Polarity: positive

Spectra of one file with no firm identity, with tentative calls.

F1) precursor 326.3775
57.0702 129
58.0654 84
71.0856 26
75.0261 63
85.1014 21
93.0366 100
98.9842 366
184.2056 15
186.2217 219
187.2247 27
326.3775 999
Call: Composition C22H48N+; not identified further.

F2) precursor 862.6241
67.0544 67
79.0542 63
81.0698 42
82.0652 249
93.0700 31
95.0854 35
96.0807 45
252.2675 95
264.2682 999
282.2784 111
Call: Tentatively the lipid Hex2Cer 34:1;O2 (C46H87NO13, [M+H]+). Confidence 0.69.
Assigned peaks: 282.2784: C18H36NO+; 264.2682: C18H34N+; 252.2675: C17H34N+; 96.0807: C6H10N+; 82.0652: C5H8N+; 81.0698: C6H9+; 79.0542: C6H7+; 67.0544: C5H7+

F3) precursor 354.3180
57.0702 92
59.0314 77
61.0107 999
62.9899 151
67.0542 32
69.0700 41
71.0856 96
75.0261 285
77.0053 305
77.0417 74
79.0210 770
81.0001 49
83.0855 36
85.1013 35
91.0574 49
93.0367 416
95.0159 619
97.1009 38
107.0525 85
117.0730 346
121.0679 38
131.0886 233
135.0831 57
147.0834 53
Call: Low-mass fragments fit 71.0856 C5H11+, 57.0702 C4H9+. No confident formula. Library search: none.

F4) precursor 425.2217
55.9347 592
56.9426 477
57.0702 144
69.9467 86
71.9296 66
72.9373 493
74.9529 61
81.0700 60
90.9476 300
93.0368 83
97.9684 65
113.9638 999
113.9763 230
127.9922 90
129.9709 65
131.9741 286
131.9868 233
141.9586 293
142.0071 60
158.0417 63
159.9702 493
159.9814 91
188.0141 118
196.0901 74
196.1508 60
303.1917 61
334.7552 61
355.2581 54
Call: Low-mass fragments fit 81.0700 C6H9+, 57.0702 C4H9+. No confident formula. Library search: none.

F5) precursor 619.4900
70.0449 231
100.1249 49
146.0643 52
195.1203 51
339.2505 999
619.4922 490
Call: Tentative composition C36H68NaO6+. Confidence 0.59.
Assigned peaks: 619.4922: C36H68NaO6+ precursor; 339.2505: C18H36NaO4+

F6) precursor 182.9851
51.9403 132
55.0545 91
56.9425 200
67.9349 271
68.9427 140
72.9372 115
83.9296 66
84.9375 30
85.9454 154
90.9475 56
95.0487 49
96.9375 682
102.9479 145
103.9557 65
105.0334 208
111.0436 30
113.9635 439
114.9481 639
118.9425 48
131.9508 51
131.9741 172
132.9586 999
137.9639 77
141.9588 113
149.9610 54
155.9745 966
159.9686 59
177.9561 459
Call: Reads as inorganic or metal-containing ion. Confidence 0.80.

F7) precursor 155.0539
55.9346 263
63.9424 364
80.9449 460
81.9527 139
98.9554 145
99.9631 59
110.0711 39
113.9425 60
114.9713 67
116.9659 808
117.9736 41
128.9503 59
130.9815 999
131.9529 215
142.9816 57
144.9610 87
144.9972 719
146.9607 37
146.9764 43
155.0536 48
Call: Tentative composition C3H8N4NaO2+. The call may need more than this one scan. Some main peaks are unassigned, so the spectrum may be mixed.

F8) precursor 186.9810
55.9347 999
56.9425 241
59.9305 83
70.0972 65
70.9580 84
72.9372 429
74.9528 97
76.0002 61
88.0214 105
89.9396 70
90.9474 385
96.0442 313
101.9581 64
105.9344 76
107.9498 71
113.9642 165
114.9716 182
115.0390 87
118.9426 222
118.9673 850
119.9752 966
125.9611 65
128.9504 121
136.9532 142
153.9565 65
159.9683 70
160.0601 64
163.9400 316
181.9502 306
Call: Reads as inorganic or metal-containing ion. Confidence 0.80.

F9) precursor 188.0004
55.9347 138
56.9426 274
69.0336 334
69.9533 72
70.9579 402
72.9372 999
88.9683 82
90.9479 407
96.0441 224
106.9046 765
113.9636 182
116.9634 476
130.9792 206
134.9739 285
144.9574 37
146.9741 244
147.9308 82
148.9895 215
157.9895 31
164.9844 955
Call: Reads as inorganic or metal-containing ion. Confidence 0.80.

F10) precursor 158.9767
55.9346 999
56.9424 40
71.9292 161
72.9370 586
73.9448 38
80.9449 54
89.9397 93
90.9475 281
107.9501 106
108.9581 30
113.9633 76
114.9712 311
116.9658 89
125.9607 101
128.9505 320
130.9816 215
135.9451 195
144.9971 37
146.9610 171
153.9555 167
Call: Reads as inorganic or metal-containing ion. Confidence 0.80.

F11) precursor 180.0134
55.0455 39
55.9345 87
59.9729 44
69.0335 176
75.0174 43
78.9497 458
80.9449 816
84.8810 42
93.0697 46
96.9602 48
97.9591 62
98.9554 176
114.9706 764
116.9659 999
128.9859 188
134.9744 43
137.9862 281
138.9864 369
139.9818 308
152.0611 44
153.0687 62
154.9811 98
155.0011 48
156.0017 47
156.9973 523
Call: Reads as inorganic or metal-containing ion. Confidence 0.80.

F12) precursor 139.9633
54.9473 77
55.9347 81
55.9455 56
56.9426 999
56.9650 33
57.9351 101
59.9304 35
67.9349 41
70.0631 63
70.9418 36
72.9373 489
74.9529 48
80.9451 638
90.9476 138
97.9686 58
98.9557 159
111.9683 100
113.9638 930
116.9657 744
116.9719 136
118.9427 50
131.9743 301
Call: Reads as inorganic or metal-containing ion. Confidence 0.80.

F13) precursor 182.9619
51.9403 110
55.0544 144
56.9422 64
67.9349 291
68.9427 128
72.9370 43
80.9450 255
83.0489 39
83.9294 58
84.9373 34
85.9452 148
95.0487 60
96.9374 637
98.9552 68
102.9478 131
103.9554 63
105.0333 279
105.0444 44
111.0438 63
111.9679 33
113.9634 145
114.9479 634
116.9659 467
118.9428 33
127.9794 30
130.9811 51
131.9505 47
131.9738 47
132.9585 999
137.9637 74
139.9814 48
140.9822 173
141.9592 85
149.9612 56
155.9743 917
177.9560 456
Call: Reads as inorganic or metal-containing ion. Confidence 0.80.

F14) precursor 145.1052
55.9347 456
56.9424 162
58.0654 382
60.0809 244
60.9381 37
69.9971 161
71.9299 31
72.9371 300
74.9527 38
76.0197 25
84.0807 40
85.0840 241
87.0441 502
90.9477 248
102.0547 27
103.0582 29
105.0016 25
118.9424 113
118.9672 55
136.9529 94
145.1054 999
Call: Neutral losses: C2H4O2 to 85.0840. No confident formula. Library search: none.

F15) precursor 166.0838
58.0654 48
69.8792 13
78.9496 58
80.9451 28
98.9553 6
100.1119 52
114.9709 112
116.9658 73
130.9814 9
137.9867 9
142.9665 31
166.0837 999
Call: Low-mass fragments fit 58.0654 C3H8N+. No confident formula. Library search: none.

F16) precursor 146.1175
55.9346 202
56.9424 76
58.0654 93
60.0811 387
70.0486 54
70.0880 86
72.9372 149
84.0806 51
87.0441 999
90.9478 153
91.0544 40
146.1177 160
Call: Tentative composition C7H16NO2+. The call may need more than this one scan. Confidence 0.75.
Assigned peaks: 146.1177: C7H16NO2+ precursor; 87.0441: C4H7O2+ (C3H9N lost); 84.0806: C5H10N+ (C2H6O2 lost); 60.0811: C3H10N+ (C4H6O2 lost); 58.0654: C3H8N+ (C4H8O2 lost)
Ranked candidates for C7H16NO2 [M]+: Deoxycarnitine, C[N+](C)(C)CCCC(=O)O, p=0.42; Acetylcholine, CC(=O)OCC[N+](C)(C)C, p=0.10; none of these, p=0.48
